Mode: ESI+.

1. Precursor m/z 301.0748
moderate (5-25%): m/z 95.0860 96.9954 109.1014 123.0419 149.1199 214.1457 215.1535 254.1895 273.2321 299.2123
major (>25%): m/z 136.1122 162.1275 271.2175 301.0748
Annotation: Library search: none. No confident formula. Low-mass fragments fit 109.1014 C8H13+, 95.0860 C7H11+. tR 11.7 min.

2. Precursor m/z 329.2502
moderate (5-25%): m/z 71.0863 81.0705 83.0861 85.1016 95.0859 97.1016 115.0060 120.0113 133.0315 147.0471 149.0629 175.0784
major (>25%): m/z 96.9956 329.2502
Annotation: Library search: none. No confident formula. Low-mass fragments fit 97.1016 C7H13+, 95.0859 C7H11+, 83.0861 C6H11+, 81.0705 C6H9+, 71.0863 C5H11+. tR 11.7 min.

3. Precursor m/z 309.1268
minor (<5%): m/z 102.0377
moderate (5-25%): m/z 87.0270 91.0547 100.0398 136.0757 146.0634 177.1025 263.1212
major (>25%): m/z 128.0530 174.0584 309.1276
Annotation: Likely benzylpenilloic acid, CC1(C)SC(CNC(=O)Cc2ccccc2)NC1C(=O)O (C15H20N2O3S, [M+H]+). Class: Carboxylic acids and derivatives. (p = 0.78). tR 11.7 min.
Ranked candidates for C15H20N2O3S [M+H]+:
  benzylpenilloic acid, CC1(C)SC(CNC(=O)Cc2ccccc2)NC1C(=O)O (0.78)
  not listed (0.22)

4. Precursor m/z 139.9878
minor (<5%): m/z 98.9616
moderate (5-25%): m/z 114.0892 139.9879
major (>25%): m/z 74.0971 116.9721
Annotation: Likely inorganic or metal-containing ion. (p = 0.80). tR 11.7 min.

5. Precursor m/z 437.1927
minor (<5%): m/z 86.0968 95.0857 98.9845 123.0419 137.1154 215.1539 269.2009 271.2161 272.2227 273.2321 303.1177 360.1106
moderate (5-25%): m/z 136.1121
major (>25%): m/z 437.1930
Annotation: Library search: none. No confident formula. Low-mass fragments fit 136.1121 C9H14N+, 95.0857 C7H11+, 86.0968 C5H12N+. tR 11.7 min.

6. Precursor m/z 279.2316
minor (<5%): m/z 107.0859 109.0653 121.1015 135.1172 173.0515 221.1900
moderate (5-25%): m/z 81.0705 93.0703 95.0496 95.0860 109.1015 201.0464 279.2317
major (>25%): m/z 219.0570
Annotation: The ion is C18H31O2+. tR 11.7 min.

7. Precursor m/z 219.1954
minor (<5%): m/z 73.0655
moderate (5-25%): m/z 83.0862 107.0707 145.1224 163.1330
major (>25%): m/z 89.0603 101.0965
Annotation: Likely 1-[2-(2-butoxyethoxy)ethoxy]butane, CCCCOCCOCCOCCCC (C12H26O3, [M+H]+). Class: Organooxygen compounds. (p = 0.72). tR 11.8 min.
Ranked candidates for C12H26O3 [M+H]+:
  1-[2-(2-butoxyethoxy)ethoxy]butane, CCCCOCCOCCOCCCC (0.72)
  not listed (0.28)

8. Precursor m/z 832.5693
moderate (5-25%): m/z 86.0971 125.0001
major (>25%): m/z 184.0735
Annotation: Ion formula probably C44H83NO11P+. Class: Glycerophospholipids. (p = 0.72). tR 11.8 min.

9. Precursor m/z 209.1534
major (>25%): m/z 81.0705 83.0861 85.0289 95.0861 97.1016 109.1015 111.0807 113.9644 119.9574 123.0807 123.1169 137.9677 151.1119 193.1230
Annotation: The ion is C13H21O2+. (p = 1.00). tR 11.9 min.
Ranked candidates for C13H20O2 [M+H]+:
  CC(=O)C=CC12OC1(C)CCCC2(C)C (0.15)
  not listed (0.85)

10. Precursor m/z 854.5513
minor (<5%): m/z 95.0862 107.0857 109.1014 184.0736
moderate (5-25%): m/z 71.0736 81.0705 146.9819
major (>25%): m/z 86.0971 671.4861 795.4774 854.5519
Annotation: [M+Na]+ of C44H82NO11P; a weak lead is CCCCCCC=CCCCCCCCC(=O)OCC(COP(=O)([O-])OCC[N+](C)(C)C)OC(=O)CCCCCCC1C(O)CC(O)C1C=CC(O)CCCCC or something close to it. Class: Glycerophospholipids. (p = 0.51). tR 11.9 min.

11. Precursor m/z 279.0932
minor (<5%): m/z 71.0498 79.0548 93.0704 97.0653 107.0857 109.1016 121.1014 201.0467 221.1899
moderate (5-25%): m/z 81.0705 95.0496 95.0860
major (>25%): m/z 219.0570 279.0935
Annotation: The ion is C18H16OP+. tR 11.9 min.

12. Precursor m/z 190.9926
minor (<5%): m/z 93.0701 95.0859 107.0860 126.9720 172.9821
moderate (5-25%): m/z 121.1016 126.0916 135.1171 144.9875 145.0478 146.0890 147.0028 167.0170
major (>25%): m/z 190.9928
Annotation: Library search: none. No confident formula. Neutral losses: H2O to 172.9821, CO2 to 147.0028, CH2O2 to 144.9875. tR 12.0 min.

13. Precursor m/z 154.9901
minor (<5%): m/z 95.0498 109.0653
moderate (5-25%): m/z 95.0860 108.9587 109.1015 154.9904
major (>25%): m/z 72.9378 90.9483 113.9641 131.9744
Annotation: Likely inorganic or metal-containing ion. (p = 0.80). tR 12.0 min.

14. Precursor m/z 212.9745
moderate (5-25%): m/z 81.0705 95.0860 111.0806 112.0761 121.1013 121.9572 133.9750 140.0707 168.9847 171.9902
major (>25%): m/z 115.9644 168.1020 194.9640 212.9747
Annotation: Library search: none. No confident formula. Neutral losses: H2O to 194.9640, CO2 to 168.9847. tR 12.0 min.

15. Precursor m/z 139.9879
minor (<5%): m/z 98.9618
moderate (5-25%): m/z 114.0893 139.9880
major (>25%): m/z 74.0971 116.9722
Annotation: Likely inorganic or metal-containing ion. (p = 0.80). tR 12.1 min.

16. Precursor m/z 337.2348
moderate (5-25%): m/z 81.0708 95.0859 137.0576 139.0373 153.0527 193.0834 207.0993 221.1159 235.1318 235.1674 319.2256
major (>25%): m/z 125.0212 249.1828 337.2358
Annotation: Ion formula probably C18H34NaO4+. This ion alone may not settle the call. (p = 0.62). tR 12.1 min.

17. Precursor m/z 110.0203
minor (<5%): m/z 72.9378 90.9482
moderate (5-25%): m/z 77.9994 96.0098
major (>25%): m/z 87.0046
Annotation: Reads as magnesium adduct ion (MgC2H4N3O+). This scan alone may not settle the call. (p = 0.90). tR 12.2 min.

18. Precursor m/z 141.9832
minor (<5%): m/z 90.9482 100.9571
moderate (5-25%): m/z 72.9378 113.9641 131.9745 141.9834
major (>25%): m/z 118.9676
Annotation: Likely inorganic or metal-containing ion. (p = 0.80). tR 12.2 min.

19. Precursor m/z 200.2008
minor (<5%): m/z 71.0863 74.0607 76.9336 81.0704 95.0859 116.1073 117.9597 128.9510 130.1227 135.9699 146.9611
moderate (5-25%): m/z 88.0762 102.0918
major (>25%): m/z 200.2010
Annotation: Likely Dodecanamide, CCCCCCCCCCCC(N)=O or a close isomer (C12H25NO, [M+H]+). Class: Fatty Acyls. (p = 0.80). tR 12.3 min.
Ranked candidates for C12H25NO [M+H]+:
  Dodecanamide, CCCCCCCCCCCC(N)=O (0.80)
  not listed (0.20)

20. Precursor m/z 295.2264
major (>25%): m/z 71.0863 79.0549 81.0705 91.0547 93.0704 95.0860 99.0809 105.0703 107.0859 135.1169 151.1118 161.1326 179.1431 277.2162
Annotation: C18H31O3+; most likely C18H30O3 as [M+H]+. No structure assigned. Class: Fatty Acyls. (p = 0.95). tR 12.5 min.

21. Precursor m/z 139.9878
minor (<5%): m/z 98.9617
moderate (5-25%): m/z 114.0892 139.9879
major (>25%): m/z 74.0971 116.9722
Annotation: Likely inorganic or metal-containing ion. (p = 0.80). tR 12.6 min.

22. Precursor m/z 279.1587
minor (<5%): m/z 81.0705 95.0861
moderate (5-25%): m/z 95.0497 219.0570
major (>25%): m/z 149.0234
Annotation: Likely Dibutyl phthalate, CCCCOC(=O)c1ccccc1C(=O)OCCCC or a close isomer (C16H22O4, [M+H]+). Class: Benzene and substituted derivatives. (p = 0.80). tR 12.6 min.
Ranked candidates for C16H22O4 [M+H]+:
  Dibutyl phthalate, CCCCOC(=O)c1ccccc1C(=O)OCCCC (0.80)
  Diisobutyl phthalate, CC(C)COC(=O)c1ccccc1C(=O)OCC(C)C (0.06)
  not listed (0.14)

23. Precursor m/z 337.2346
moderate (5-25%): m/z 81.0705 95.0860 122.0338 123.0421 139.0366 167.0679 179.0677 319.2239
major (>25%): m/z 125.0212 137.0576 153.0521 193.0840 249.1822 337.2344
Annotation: Ion formula probably C18H34NaO4+. This ion alone may not settle the call. (p = 0.60). tR 12.6 min.

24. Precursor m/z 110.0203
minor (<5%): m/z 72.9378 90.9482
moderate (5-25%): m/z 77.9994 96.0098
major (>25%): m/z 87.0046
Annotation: Reads as magnesium adduct ion (MgC2H4N3O+). This scan alone may not settle the call. (p = 0.90). tR 12.6 min.

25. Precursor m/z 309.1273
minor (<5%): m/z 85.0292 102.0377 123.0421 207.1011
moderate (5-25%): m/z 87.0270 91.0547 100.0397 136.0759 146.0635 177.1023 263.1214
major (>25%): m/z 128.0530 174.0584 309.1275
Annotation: Likely benzylpenilloic acid, CC1(C)SC(CNC(=O)Cc2ccccc2)NC1C(=O)O (C15H20N2O3S, [M+H]+). Class: Carboxylic acids and derivatives. (p = 0.77). tR 12.6 min.
Ranked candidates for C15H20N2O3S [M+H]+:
  benzylpenilloic acid, CC1(C)SC(CNC(=O)Cc2ccccc2)NC1C(=O)O (0.77)
  not listed (0.23)

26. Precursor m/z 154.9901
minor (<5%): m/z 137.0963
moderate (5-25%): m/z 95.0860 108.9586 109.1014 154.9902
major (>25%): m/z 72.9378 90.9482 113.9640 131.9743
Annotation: Likely inorganic or metal-containing ion. (p = 0.80). tR 12.6 min.

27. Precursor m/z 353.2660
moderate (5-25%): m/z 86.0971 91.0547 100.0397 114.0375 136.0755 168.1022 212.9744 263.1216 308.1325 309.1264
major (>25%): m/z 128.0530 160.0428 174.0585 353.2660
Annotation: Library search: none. No confident formula. Low-mass fragments fit 100.0397 C4H6NO2+, 91.0547 C7H7+, 86.0971 C5H12N+. Often a marker: 91.0547 (benzyl or tropylium), 86.0971 (leucine or isoleucine immonium); isomers are possible. tR 12.9 min.

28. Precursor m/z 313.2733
moderate (5-25%): m/z 111.1170
major (>25%): m/z 71.0862 81.0705 83.0861 85.1018 95.0861 97.1017 109.1016 123.1174 155.1433 245.2263 263.2372 299.2579 313.2713
Annotation: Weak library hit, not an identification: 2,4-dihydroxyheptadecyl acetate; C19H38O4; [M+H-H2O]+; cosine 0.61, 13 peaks. Candidate ion formulas, none certain: C19H37O3+ (score 0.83, explains 87%). Low-mass fragments fit 97.1017 C7H13+, 95.0861 C7H11+, 83.0861 C6H11+, 81.0705 C6H9+, 71.0862 C5H11+. tR 13.0 min.

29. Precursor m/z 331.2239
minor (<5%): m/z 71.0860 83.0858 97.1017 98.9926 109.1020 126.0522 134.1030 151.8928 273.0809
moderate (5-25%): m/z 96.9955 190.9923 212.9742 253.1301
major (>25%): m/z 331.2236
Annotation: The ion is C19H32NaO3+. This ion alone may not settle the call. tR 13.0 min.

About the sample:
Study organism: Streptomyces
Mass spectrometer: Q Exactive
Project: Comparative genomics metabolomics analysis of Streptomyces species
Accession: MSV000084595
